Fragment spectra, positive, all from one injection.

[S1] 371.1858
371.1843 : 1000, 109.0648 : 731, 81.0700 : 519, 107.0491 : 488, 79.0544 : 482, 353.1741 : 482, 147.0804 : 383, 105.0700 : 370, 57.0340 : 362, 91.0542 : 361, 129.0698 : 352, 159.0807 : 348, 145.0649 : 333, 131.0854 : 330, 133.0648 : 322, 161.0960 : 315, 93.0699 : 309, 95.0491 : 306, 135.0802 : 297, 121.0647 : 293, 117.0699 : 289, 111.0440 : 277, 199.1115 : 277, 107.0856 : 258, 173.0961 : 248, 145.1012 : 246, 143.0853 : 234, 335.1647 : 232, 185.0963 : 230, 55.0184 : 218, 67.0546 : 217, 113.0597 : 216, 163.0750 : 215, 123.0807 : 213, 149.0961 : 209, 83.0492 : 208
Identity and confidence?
Tentative composition C20H28NaO5+. RT 3.6 min.
Fragment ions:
- m/z 55.0184 C3H3O+
- m/z 57.0340 C3H5O+
- m/z 67.0546 C5H7+
- m/z 79.0544 C6H7+
- m/z 81.0700 C6H9+
- m/z 83.0492 C5H7O+
- m/z 91.0542 C7H7+
- m/z 93.0699 C7H9+
- m/z 95.0491 C6H7O+
- m/z 105.0700 C8H9+
- m/z 107.0491 C7H7O+
- m/z 107.0856 C8H11+
- m/z 109.0648 C7H9O+
- m/z 111.0440 C6H7O2+
- m/z 113.0597 C6H9O2+
- m/z 117.0699 C9H9+
- m/z 121.0647 C8H9O+
- m/z 123.0807 C8H11O+
- m/z 129.0698 C10H9+
- m/z 133.0648 C9H9O+
- m/z 143.0853 C11H11+
- m/z 145.0649 C10H9O+
- m/z 147.0804 C10H11O+
- m/z 149.0961 C10H13O+
- m/z 159.0807 C11H11O+
- m/z 161.0960 C11H13O+
- m/z 163.0750 C10H11O2+
- m/z 173.0961 C12H13O+
- m/z 185.0963 C13H13O+
- m/z 199.1115 C14H15O+
- m/z 371.1843 precursor

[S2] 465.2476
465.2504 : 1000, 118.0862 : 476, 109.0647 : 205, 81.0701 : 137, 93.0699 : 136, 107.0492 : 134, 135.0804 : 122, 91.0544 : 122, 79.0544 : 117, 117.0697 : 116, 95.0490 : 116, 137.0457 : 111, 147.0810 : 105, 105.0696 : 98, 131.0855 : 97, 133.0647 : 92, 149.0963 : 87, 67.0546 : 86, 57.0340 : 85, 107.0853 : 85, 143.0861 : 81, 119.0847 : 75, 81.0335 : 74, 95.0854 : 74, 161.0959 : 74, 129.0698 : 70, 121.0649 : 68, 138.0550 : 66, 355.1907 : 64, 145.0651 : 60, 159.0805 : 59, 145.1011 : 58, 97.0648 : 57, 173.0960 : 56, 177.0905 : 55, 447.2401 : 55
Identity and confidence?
Tentative composition C25H37O8+. RT 3.7 min.
Fragment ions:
- m/z 57.0340 C3H5O+
- m/z 67.0546 C5H7+
- m/z 79.0544 C6H7+
- m/z 81.0335 C5H5O+
- m/z 81.0701 C6H9+
- m/z 91.0544 C7H7+
- m/z 93.0699 C7H9+
- m/z 95.0490 C6H7O+
- m/z 95.0854 C7H11+
- m/z 97.0648 C6H9O+
- m/z 105.0696 C8H9+
- m/z 107.0492 C7H7O+
- m/z 107.0853 C8H11+
- m/z 109.0647 C7H9O+
- m/z 117.0697 C9H9+
- m/z 119.0847 C9H11+
- m/z 121.0649 C8H9O+
- m/z 129.0698 C10H9+
- m/z 133.0647 C9H9O+
- m/z 143.0861 C11H11+
- m/z 145.0651 C10H9O+
- m/z 147.0810 C10H11O+
- m/z 149.0963 C10H13O+
- m/z 159.0805 C11H11O+
- m/z 161.0959 C11H13O+
- m/z 173.0960 C12H13O+
- m/z 177.0905 C11H13O2+
- m/z 355.1907 C22H27O4+
- m/z 465.2504 precursor

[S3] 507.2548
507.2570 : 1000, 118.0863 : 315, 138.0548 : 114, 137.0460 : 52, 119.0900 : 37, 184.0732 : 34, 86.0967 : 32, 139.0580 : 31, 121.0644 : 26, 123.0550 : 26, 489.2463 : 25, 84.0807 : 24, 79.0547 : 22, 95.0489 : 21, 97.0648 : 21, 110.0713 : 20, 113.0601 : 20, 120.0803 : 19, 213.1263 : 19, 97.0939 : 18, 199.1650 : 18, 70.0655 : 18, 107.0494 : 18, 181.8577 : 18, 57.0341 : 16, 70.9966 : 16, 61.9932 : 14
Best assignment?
Low-mass fragments fit 138.0548 C7H8NO2+, 137.0460 C5H5N4O+, 123.0550 C6H7N2O+, 121.0644 C8H9O+, 120.0803 C8H10N+, 118.0863 C5H12NO2+, 113.0601 C6H9O2+, 110.0713 C5H8N3+, 107.0494 C7H7O+, 97.0648 C6H9O+, 95.0489 C6H7O+, 86.0967 C5H12N+, 84.0807 C5H10N+, 79.0547 C6H7+, 70.0655 C4H8N+. RT 3.5 min.

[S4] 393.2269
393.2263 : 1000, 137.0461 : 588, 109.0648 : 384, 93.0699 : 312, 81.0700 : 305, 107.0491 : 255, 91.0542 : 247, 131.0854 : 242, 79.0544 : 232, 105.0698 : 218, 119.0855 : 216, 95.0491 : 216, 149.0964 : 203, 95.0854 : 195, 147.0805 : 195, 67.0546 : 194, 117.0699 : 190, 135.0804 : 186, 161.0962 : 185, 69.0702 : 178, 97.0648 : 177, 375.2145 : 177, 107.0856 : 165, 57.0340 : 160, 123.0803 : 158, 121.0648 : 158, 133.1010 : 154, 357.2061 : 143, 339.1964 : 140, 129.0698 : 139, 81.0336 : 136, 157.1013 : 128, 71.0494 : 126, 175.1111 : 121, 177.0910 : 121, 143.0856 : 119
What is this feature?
Composition C22H33O6+; not identified further. This ion alone may not settle the call. RT 3.8 min.
Fragment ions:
- m/z 57.0340 C3H5O+
- m/z 67.0546 C5H7+
- m/z 69.0702 C5H9+
- m/z 71.0494 C4H7O+
- m/z 79.0544 C6H7+
- m/z 81.0336 C5H5O+
- m/z 81.0700 C6H9+
- m/z 91.0542 C7H7+
- m/z 93.0699 C7H9+
- m/z 95.0491 C6H7O+
- m/z 95.0854 C7H11+
- m/z 97.0648 C6H9O+
- m/z 105.0698 C8H9+
- m/z 107.0491 C7H7O+
- m/z 107.0856 C8H11+
- m/z 109.0648 C7H9O+
- m/z 117.0699 C9H9+
- m/z 119.0855 C9H11+
- m/z 121.0648 C8H9O+
- m/z 123.0803 C8H11O+
- m/z 129.0698 C10H9+
- m/z 143.0856 C11H11+
- m/z 147.0805 C10H11O+
- m/z 149.0964 C10H13O+
- m/z 157.1013 C12H13+
- m/z 161.0962 C11H13O+
- m/z 175.1111 C12H15O+
- m/z 177.0910 C11H13O2+
- m/z 339.1964 C22H27O3+ (loss of 3 H2O)
- m/z 357.2061 C22H29O4+ (loss of 2 H2O)
- m/z 393.2263 precursor

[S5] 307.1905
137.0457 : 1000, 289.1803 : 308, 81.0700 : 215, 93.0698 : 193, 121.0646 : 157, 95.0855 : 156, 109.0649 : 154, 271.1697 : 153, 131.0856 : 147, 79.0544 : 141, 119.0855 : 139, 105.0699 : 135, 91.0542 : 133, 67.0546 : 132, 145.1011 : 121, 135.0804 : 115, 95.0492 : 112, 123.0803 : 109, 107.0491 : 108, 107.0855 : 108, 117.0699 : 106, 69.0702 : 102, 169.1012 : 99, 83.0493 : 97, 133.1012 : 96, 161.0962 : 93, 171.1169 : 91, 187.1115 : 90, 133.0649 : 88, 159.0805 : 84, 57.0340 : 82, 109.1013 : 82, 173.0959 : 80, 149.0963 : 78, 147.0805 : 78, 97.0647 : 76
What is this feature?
Composition C18H27O4+; not identified further. RT 3.9 min.
Fragment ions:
- m/z 57.0340 C3H5O+
- m/z 67.0546 C5H7+
- m/z 69.0702 C5H9+
- m/z 79.0544 C6H7+
- m/z 81.0700 C6H9+
- m/z 83.0493 C5H7O+
- m/z 91.0542 C7H7+
- m/z 93.0698 C7H9+
- m/z 95.0492 C6H7O+
- m/z 95.0855 C7H11+
- m/z 97.0647 C6H9O+
- m/z 105.0699 C8H9+
- m/z 107.0491 C7H7O+
- m/z 107.0855 C8H11+
- m/z 109.0649 C7H9O+
- m/z 109.1013 C8H13+
- m/z 117.0699 C9H9+
- m/z 119.0855 C9H11+
- m/z 121.0646 C8H9O+
- m/z 123.0803 C8H11O+
- m/z 133.0649 C9H9O+
- m/z 147.0805 C10H11O+
- m/z 149.0963 C10H13O+
- m/z 159.0805 C11H11O+
- m/z 161.0962 C11H13O+
- m/z 171.1169 C13H15+
- m/z 173.0959 C12H13O+
- m/z 187.1115 C13H15O+
- m/z 271.1697 C18H23O2+ (loss of 2 H2O)
- m/z 289.1803 C18H25O3+ (loss of H2O)

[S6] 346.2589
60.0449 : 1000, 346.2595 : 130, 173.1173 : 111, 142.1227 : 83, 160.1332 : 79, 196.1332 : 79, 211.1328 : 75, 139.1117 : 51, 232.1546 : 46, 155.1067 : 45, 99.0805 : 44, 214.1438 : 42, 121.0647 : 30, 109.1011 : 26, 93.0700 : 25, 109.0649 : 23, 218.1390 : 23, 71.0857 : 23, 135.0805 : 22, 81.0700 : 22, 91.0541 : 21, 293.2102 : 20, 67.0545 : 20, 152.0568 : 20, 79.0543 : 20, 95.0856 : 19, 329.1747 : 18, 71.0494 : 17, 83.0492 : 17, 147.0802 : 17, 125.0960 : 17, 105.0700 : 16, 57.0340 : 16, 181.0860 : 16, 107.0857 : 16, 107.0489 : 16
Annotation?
Tentative composition C18H36NO5+. This scan alone may not settle the call. RT 3.8 min.
Fragment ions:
- m/z 60.0449 C2H6NO+
- m/z 99.0805 C6H11O+
- m/z 139.1117 C9H15O+
- m/z 142.1227 C8H16NO+
- m/z 155.1067 C9H15O2+
- m/z 160.1332 C8H18NO2+
- m/z 173.1173 C9H17O3+
- m/z 214.1438 C11H20NO3+
- m/z 232.1546 C11H22NO4+
- m/z 346.2595 precursor

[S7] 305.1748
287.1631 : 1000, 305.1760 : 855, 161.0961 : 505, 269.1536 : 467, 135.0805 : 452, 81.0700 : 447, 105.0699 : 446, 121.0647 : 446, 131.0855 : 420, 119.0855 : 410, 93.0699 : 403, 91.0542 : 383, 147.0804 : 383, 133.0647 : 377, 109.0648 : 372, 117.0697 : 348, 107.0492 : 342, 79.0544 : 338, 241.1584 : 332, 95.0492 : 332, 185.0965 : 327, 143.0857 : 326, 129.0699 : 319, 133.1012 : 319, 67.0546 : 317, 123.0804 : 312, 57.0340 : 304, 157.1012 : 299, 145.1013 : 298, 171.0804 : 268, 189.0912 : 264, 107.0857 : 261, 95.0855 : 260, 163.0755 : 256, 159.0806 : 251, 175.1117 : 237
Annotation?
Composition C18H25O4+; not identified further. RT 3.9 min.
Fragment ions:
- m/z 57.0340 C3H5O+
- m/z 67.0546 C5H7+
- m/z 79.0544 C6H7+
- m/z 81.0700 C6H9+
- m/z 91.0542 C7H7+
- m/z 93.0699 C7H9+
- m/z 95.0492 C6H7O+
- m/z 95.0855 C7H11+
- m/z 105.0699 C8H9+
- m/z 107.0492 C7H7O+
- m/z 107.0857 C8H11+
- m/z 109.0648 C7H9O+
- m/z 117.0697 C9H9+
- m/z 119.0855 C9H11+
- m/z 121.0647 C8H9O+
- m/z 123.0804 C8H11O+
- m/z 129.0699 C10H9+
- m/z 133.0647 C9H9O+
- m/z 143.0857 C11H11+
- m/z 147.0804 C10H11O+
- m/z 157.1012 C12H13+
- m/z 159.0806 C11H11O+
- m/z 161.0961 C11H13O+
- m/z 163.0755 C10H11O2+
- m/z 171.0804 C12H11O+
- m/z 175.1117 C12H15O+
- m/z 185.0965 C13H13O+
- m/z 189.0912 C12H13O2+
- m/z 241.1584 C17H21O+ (loss of CH2O2 + H2O)
- m/z 269.1536 C18H21O2+ (loss of 2 H2O)
- m/z 305.1760 precursor

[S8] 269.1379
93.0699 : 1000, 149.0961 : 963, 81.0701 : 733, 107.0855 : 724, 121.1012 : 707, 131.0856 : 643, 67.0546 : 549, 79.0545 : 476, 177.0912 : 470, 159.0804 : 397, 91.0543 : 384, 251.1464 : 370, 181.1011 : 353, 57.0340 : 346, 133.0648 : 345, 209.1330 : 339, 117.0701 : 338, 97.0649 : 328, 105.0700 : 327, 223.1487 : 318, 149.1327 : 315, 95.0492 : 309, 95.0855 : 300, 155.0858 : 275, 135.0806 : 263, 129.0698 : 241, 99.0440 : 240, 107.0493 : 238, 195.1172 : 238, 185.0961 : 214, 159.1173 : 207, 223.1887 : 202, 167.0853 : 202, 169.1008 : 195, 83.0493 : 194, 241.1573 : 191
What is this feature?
Mass differences fit C6H10O5 to 107.0855. Low-mass fragments fit 159.1173 C12H15+, 155.0858 C12H11+, 149.1327 C11H17+, 149.0961 C10H13O+, 117.0701 C9H9+, 107.0855 C8H11+, 107.0493 C7H7O+, 105.0700 C8H9+, 99.0440 C5H7O2+, 97.0649 C6H9O+, 95.0855 C7H11+, 95.0492 C6H7O+, 93.0699 C7H9+, 91.0543 C7H7+, 83.0493 C5H7O+, 81.0701 C6H9+, 79.0545 C6H7+, 67.0546 C5H7+, 57.0340 C3H5O+. Formula candidates: C14H21O5+ (score 0.40, explains 87%). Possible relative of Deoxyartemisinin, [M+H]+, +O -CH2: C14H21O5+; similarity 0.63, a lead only. RT 3.6 min.

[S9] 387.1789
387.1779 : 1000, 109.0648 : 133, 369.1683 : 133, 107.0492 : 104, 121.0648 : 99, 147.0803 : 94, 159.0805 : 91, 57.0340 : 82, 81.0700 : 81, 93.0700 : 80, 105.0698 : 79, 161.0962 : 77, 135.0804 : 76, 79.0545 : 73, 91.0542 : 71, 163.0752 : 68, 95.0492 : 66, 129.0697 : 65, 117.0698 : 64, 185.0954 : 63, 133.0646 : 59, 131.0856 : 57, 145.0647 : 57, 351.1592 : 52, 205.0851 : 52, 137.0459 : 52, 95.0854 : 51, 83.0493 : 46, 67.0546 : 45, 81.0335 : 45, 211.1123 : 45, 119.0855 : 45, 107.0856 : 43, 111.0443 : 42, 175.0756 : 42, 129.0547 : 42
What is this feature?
Tentative composition C20H28NaO6+. RT 3.6 min.
Fragment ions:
- m/z 57.0340 C3H5O+
- m/z 67.0546 C5H7+
- m/z 79.0545 C6H7+
- m/z 81.0335 C5H5O+
- m/z 81.0700 C6H9+
- m/z 83.0493 C5H7O+
- m/z 91.0542 C7H7+
- m/z 93.0700 C7H9+
- m/z 95.0492 C6H7O+
- m/z 95.0854 C7H11+
- m/z 105.0698 C8H9+
- m/z 107.0492 C7H7O+
- m/z 107.0856 C8H11+
- m/z 109.0648 C7H9O+
- m/z 111.0443 C6H7O2+
- m/z 117.0698 C9H9+
- m/z 119.0855 C9H11+
- m/z 121.0648 C8H9O+
- m/z 129.0547 C6H9O3+
- m/z 129.0697 C10H9+
- m/z 133.0646 C9H9O+
- m/z 145.0647 C10H9O+
- m/z 147.0803 C10H11O+
- m/z 159.0805 C11H11O+
- m/z 161.0962 C11H13O+
- m/z 163.0752 C10H11O2+
- m/z 175.0756 C11H11O2+
- m/z 185.0954 C13H13O+
- m/z 205.0851 C12H13O3+
- m/z 211.1123 C15H15O+
- m/z 369.1683 C20H26NaO5+ (loss of H2O)
- m/z 387.1779 precursor

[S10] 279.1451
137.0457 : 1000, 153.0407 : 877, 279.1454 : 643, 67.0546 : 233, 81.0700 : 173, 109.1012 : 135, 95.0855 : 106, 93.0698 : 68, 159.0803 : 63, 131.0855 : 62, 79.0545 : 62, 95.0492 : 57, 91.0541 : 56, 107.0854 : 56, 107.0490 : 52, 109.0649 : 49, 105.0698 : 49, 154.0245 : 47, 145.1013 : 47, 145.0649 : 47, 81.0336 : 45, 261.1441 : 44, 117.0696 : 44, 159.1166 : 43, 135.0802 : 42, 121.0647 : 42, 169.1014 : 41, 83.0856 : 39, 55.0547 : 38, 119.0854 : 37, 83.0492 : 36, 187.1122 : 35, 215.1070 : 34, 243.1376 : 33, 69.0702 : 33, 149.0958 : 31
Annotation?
Formula candidates: C13H19N4O3+ (score 0.69, explains 100%). Top candidate: [M+H]+ of C13H18N4O3. If C13H19N4O3+: fragments: 159.0803 C11H11O+, 154.0245 C5H4N3O3+, 153.0407 C5H5N4O2+, 145.0649 C10H9O+, 137.0457 C5H5N4O+, 121.0647 C8H9O+, 117.0696 C9H9+, 109.1012 C8H13+, 109.0649 C7H9O+, 107.0854 C8H11+, 107.0490 C7H7O+, 105.0698 C8H9+, 95.0855 C7H11+, 95.0492 C6H7O+, 93.0698 C7H9+, 91.0541 C7H7+, 81.0700 C6H9+, 81.0336 C5H5O+, 79.0545 C6H7+, 67.0546 C5H7+. RT 3.5 min.

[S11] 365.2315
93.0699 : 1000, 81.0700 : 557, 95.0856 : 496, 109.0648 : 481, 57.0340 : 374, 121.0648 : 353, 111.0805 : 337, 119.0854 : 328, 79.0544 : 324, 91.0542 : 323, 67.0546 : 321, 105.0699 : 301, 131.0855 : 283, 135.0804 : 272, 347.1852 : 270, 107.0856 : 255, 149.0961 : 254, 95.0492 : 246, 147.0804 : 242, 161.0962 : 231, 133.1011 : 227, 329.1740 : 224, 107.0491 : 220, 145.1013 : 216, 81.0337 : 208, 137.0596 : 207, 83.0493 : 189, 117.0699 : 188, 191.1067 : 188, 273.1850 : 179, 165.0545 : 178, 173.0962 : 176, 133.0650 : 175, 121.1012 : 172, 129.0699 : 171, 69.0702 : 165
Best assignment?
Tentative composition C21H33O5+. This scan alone may not settle the call. RT 3.8 min.
Fragment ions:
- m/z 57.0340 C3H5O+
- m/z 67.0546 C5H7+
- m/z 69.0702 C5H9+
- m/z 79.0544 C6H7+
- m/z 81.0337 C5H5O+
- m/z 81.0700 C6H9+
- m/z 83.0493 C5H7O+
- m/z 91.0542 C7H7+
- m/z 93.0699 C7H9+
- m/z 95.0492 C6H7O+
- m/z 95.0856 C7H11+
- m/z 105.0699 C8H9+
- m/z 107.0491 C7H7O+
- m/z 107.0856 C8H11+
- m/z 109.0648 C7H9O+
- m/z 111.0805 C7H11O+
- m/z 117.0699 C9H9+
- m/z 119.0854 C9H11+
- m/z 121.0648 C8H9O+
- m/z 129.0699 C10H9+
- m/z 133.0650 C9H9O+
- m/z 137.0596 C8H9O2+
- m/z 147.0804 C10H11O+
- m/z 149.0961 C10H13O+
- m/z 161.0962 C11H13O+
- m/z 165.0545 C9H9O3+
- m/z 173.0962 C12H13O+
- m/z 191.1067 C12H15O2+
- m/z 273.1850 C18H25O2+ (loss of C3H8O3)

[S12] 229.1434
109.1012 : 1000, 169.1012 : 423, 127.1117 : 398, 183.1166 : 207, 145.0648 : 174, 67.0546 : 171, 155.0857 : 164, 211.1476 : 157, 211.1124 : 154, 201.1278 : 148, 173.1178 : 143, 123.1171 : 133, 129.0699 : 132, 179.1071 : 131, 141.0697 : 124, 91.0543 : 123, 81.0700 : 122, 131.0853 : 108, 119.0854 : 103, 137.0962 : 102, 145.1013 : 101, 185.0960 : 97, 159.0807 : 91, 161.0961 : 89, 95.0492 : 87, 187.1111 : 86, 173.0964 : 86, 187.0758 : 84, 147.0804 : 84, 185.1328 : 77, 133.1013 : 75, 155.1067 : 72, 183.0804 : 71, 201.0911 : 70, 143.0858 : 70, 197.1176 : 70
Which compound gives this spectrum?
Ion C12H21O4+, likely [M+H]+ of C12H20O4; structure open. RT 3.9 min.
Fragment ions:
- m/z 67.0546 C5H7+
- m/z 81.0700 C6H9+
- m/z 91.0543 C7H7+
- m/z 95.0492 C6H7O+
- m/z 109.1012 C8H13+
- m/z 119.0854 C9H11+
- m/z 123.1171 C9H15+
- m/z 127.1117 C8H15O+
- m/z 129.0699 C10H9+
- m/z 137.0962 C9H13O+ (loss of C3H8O3)
- m/z 141.0697 C11H9+ (loss of CH12O4)
- m/z 143.0858 C11H11+ (loss of CH10O4)
- m/z 145.0648 C10H9O+ (loss of C2H12O3)
- m/z 147.0804 C10H11O+ (loss of C2H10O3)
- m/z 155.1067 C9H15O2+ (loss of C3H6O2)
- m/z 159.0807 C11H11O+ (loss of CH10O3)
- m/z 161.0961 C11H13O+ (loss of CH8O3)
- m/z 173.1178 C9H17O3+ (loss of C3H4O)
- m/z 179.1071 C11H15O2+ (loss of CH6O2)
- m/z 197.1176 C11H17O3+ (loss of CH4O)

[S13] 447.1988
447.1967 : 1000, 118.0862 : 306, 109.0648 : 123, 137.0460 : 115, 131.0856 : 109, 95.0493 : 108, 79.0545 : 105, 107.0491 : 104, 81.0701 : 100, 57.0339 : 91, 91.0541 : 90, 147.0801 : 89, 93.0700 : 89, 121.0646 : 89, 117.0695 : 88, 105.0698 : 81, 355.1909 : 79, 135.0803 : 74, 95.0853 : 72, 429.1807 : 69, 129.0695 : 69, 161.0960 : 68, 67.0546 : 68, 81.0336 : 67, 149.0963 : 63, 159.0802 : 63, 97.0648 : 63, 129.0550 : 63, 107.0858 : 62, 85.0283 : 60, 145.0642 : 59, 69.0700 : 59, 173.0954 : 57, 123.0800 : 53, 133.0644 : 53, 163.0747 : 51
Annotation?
Low-mass fragments fit 149.0963 C10H13O+, 137.0460 C5H5N4O+, 133.0644 C9H9O+, 129.0695 C10H9+, 129.0550 C6H9O3+, 123.0800 C8H11O+, 121.0646 C8H9O+, 118.0862 C5H12NO2+, 117.0695 C9H9+, 109.0648 C7H9O+, 107.0858 C8H11+, 107.0491 C7H7O+, 105.0698 C8H9+, 97.0648 C6H9O+, 95.0853 C7H11+, 95.0493 C6H7O+, 93.0700 C7H9+, 91.0541 C7H7+, 85.0283 C4H5O2+, 81.0701 C6H9+, 81.0336 C5H5O+, 79.0545 C6H7+, 69.0700 C5H9+, 67.0546 C5H7+, 57.0339 C3H5O+. Formula candidates: C20H27N6O6+ (score 0.37, explains 91%). RT 3.5 min.

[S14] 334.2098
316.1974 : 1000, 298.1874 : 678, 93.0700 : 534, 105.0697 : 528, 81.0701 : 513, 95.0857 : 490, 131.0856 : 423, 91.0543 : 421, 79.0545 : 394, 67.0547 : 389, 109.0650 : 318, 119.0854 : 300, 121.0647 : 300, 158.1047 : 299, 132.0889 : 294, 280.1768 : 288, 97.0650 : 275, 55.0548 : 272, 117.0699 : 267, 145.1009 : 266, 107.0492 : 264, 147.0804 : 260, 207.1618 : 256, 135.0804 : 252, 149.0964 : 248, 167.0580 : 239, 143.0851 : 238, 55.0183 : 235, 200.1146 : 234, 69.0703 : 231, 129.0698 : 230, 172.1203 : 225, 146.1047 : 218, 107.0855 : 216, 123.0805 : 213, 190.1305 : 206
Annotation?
Composition C20H29O4+; not identified further. What was isolated is the M+1 isotope of that ion. RT 3.7 min.

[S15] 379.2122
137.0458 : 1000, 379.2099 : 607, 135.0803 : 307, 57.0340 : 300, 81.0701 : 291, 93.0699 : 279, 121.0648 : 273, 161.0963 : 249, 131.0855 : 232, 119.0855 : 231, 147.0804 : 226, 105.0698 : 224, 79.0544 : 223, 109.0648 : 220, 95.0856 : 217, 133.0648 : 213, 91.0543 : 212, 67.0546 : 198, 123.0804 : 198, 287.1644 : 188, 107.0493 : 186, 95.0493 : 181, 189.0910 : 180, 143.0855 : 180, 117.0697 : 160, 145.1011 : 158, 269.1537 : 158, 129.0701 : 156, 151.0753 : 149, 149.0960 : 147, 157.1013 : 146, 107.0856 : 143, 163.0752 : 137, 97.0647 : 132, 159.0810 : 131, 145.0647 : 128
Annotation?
Tentative composition C21H31O6+. RT 3.7 min.
Fragment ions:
- m/z 57.0340 C3H5O+
- m/z 67.0546 C5H7+
- m/z 79.0544 C6H7+
- m/z 81.0701 C6H9+
- m/z 91.0543 C7H7+
- m/z 93.0699 C7H9+
- m/z 95.0493 C6H7O+
- m/z 95.0856 C7H11+
- m/z 97.0647 C6H9O+
- m/z 105.0698 C8H9+
- m/z 107.0493 C7H7O+
- m/z 107.0856 C8H11+
- m/z 109.0648 C7H9O+
- m/z 117.0697 C9H9+
- m/z 119.0855 C9H11+
- m/z 121.0648 C8H9O+
- m/z 123.0804 C8H11O+
- m/z 129.0701 C10H9+
- m/z 133.0648 C9H9O+
- m/z 143.0855 C11H11+
- m/z 145.0647 C10H9O+
- m/z 147.0804 C10H11O+
- m/z 149.0960 C10H13O+
- m/z 151.0753 C9H11O2+
- m/z 157.1013 C12H13+
- m/z 159.0810 C11H11O+
- m/z 161.0963 C11H13O+
- m/z 163.0752 C10H11O2+
- m/z 189.0910 C12H13O2+
- m/z 269.1537 C18H21O2+
- m/z 287.1644 C18H23O3+ (loss of C3H8O3)
- m/z 379.2099 precursor

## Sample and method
Source given for the study: environmental samples
MS platform: Q Exactive
Run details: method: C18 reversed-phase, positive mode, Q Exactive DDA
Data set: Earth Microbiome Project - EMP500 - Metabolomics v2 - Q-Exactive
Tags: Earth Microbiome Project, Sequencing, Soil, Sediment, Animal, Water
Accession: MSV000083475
